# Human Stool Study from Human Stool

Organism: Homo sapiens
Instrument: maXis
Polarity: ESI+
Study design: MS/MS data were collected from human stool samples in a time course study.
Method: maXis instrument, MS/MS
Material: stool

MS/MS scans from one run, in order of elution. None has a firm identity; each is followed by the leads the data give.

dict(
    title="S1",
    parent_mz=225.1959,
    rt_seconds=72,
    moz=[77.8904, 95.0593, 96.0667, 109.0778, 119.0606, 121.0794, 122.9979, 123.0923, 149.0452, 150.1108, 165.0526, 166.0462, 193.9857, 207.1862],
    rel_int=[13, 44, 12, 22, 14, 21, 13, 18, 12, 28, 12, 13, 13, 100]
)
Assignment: Ion formula probably C13H25N2O+. Some main peaks are unassigned, so the spectrum may be mixed.

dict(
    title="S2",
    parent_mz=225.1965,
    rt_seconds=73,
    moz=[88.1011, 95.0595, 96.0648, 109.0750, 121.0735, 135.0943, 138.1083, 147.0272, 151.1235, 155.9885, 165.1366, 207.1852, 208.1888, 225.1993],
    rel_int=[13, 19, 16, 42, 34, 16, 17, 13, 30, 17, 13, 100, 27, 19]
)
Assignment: Ion formula probably C13H25N2O+. Some main peaks are unassigned, so the spectrum may be mixed.

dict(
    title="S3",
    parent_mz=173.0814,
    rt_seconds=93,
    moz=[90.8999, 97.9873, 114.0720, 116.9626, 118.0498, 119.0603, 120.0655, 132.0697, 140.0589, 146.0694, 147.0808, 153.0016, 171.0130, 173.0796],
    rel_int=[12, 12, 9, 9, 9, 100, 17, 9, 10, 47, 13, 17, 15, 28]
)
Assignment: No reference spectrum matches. Ranked ion formulas (unconfirmed): C9H9N4+, score 0.22. Losses from the precursor: HCN to 146.0694.

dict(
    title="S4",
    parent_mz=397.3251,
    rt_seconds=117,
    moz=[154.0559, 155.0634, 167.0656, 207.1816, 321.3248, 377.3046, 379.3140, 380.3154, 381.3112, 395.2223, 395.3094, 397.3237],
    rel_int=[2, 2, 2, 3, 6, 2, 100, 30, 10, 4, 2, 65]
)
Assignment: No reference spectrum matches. Ranked ion formulas (unconfirmed): C26H41N2O+, score 0.14. Losses from the precursor: H2O to 379.3140.

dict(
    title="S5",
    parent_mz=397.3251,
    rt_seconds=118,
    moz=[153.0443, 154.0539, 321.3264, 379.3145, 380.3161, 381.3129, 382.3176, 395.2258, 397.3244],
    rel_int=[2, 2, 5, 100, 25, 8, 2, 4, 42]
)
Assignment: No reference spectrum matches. Ranked ion formulas (unconfirmed): C23H45N2OS+, score 0.20; C26H41N2O+, score 0.17. Losses from the precursor: H2O to 379.3145.

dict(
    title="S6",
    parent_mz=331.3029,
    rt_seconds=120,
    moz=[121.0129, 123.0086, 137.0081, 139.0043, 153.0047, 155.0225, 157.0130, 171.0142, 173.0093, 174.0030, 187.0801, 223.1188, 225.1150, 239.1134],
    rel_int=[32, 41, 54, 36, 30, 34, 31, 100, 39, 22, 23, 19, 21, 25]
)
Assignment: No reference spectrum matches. No formula scored well.

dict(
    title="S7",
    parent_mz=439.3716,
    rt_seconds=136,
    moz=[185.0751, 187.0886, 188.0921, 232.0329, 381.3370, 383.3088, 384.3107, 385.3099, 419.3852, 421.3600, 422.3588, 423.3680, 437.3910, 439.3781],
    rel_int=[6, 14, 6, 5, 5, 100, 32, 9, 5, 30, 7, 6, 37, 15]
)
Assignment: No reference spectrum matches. No formula scored well. Losses from the precursor: H2O to 421.3600, C4H8 to 383.3088.

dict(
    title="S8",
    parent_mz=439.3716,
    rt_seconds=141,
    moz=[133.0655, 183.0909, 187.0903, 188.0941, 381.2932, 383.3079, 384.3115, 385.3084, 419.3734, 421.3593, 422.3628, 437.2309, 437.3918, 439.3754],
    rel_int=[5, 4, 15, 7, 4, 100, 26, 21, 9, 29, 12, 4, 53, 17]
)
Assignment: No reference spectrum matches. No formula scored well. Losses from the precursor: H2O to 421.3593, C4H8 to 383.3079.

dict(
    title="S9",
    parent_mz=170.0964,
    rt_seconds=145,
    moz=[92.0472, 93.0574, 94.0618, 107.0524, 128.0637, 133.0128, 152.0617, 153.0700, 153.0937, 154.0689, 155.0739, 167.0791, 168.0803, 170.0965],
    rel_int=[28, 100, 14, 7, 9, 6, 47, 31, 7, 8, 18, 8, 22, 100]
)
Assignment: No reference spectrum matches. Ranked ion formulas (unconfirmed): C12H12N+, score 0.91. If right, neutral C12H11N, [M+H]+. Losses from the precursor: NH3 to 153.0700.

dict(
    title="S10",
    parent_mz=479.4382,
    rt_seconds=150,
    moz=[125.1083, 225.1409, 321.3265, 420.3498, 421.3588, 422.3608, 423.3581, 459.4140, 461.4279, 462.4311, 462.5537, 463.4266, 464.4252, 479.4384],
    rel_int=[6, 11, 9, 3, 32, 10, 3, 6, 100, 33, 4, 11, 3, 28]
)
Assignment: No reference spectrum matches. No formula scored well. Losses from the precursor: H2O to 461.4279. Fragments with one fitting formula: 125.1083 C7H13N2+.

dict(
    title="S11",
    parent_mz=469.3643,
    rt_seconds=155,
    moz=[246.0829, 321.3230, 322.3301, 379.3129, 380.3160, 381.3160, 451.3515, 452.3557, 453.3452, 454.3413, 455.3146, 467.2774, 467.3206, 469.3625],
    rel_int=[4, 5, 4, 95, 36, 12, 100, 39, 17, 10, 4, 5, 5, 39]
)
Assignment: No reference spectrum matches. Ranked ion formulas (unconfirmed): C26H49N2O5+, score 0.74. If right, neutral C26H48N2O5, [M+H]+. If C26H49N2O5+: assigned ions: 451.3515 C26H47N2O4+, 321.3230 C21H41N2+. Losses from the precursor: H2O to 451.3515.

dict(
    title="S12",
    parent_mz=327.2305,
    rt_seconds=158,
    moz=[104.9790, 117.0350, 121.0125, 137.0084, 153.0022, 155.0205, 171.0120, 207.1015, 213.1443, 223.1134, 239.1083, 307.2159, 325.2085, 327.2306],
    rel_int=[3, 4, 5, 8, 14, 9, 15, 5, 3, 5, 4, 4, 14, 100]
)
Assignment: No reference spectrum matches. No formula scored well.

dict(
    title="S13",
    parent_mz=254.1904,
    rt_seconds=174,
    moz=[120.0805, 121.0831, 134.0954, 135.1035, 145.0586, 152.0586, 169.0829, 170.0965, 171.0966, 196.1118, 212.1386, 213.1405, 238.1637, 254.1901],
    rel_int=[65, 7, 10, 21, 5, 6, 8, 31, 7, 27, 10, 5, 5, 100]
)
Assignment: Ion formula probably C18H24N+. A better scan would help confirm this.
Annotated peaks: 254.1901 = precursor; 196.1118 = C14H14N+; 170.0965 = C12H12N+; 134.0954 = C9H12N+; 120.0805 = C8H10N+

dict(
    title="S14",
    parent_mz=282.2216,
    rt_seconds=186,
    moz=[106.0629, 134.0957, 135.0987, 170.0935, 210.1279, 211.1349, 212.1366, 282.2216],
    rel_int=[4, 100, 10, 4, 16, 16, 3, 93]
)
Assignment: [M+H]+ of C20H27N; best candidate, uncertain: N-phenyl-4-(2,4,4-trimethylpentan-2-yl)aniline, CC(C)(C)CC(C)(C)c1ccc(Nc2ccccc2)cc1. Class: Benzene and substituted derivatives.
Annotated peaks: 282.2216 = precursor; 210.1279 = C15H16N+; 134.0957 = C9H12N+
Candidates for C20H27N [M+H]+, with the chance of each: N-phenyl-4-(2,4,4-trimethylpentan-2-yl)aniline, CC(C)(C)CC(C)(C)c1ccc(Nc2ccccc2)cc1: 56%; DBDPA, CC(C)(C)c1ccc(Nc2ccc(C(C)(C)C)cc2)cc1: 10%; 4-(2-methylheptan-2-yl)-N-phenylaniline, CCCCCC(C)(C)c1ccc(Nc2ccccc2)cc1: 6%; not listed: 28%

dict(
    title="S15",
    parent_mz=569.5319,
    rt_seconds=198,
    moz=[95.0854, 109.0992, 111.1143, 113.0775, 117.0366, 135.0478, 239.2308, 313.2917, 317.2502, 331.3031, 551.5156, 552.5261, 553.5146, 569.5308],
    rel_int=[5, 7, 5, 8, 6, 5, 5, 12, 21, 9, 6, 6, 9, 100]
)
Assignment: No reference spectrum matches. Ranked ion formulas (unconfirmed): C39H69O2+, score 0.32.

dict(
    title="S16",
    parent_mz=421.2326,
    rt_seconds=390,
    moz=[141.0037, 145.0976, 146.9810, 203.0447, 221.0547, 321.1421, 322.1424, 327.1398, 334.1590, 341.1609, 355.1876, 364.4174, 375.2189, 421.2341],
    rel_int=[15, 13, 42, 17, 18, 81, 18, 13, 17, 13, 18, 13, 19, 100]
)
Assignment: [M+Na]+ of C18H39O7P; best candidate, uncertain: Tri(butoxyethyl)phosphate, CCCCOCCOP(=O)(OCCOCCCC)OCCOCCCC.

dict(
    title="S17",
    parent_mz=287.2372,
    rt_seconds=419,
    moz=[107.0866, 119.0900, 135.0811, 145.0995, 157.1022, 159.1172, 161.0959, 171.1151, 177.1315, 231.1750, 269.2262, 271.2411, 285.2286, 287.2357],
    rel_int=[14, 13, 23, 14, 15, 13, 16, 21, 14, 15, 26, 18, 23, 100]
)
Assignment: Composition C20H31O+; not identified further.

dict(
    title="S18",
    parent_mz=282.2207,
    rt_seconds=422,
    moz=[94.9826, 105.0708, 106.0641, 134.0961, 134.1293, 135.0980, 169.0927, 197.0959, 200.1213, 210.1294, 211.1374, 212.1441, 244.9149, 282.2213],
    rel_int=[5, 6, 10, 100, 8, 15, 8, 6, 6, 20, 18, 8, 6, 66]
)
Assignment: C20H28N+; most likely C20H27N as [M+H]+. No structure assigned.
Annotated peaks: 282.2213 = precursor; 212.1441 = C15H18N+; 210.1294 = C15H16N+; 134.0961 = C9H12N+; 106.0641 = C7H8N+; 105.0708 = C8H9+
Candidates for C20H27N [M+H]+, with the chance of each: DBDPA, CC(C)(C)c1ccc(Nc2ccc(C(C)(C)C)cc2)cc1: 30%; N-phenyl-4-(2,4,4-trimethylpentan-2-yl)aniline, CC(C)(C)CC(C)(C)c1ccc(Nc2ccccc2)cc1: 20%; not listed: 50%

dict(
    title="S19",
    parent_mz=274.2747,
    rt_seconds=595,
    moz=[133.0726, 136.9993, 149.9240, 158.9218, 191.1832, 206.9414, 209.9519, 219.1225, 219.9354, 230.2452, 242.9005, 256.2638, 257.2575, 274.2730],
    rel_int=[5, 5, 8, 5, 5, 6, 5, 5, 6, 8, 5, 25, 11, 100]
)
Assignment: Ion formula probably C16H36NO2+.

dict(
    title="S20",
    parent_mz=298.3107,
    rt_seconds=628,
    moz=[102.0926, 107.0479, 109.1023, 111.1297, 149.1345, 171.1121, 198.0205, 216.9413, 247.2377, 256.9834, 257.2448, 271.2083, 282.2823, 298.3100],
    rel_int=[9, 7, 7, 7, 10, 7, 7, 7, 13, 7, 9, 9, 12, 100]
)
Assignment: Ion formula probably C19H40NO+.

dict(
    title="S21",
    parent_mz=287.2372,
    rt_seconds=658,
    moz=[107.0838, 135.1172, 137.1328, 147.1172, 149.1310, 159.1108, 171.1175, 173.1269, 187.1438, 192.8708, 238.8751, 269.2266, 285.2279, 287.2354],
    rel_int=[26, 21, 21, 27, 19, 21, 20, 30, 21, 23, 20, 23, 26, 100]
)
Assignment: Ion formula probably C20H31O+. Some main peaks are unassigned, so the spectrum may be mixed.

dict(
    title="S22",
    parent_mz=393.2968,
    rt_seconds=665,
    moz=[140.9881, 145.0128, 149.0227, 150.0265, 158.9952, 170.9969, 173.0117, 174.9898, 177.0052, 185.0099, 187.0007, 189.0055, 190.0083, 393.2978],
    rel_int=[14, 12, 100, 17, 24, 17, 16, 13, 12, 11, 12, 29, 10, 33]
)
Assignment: Ion formula probably C22H42NaO4+. This spectrum alone may not be enough to confirm it. Some main peaks are unassigned, so the spectrum may be mixed.
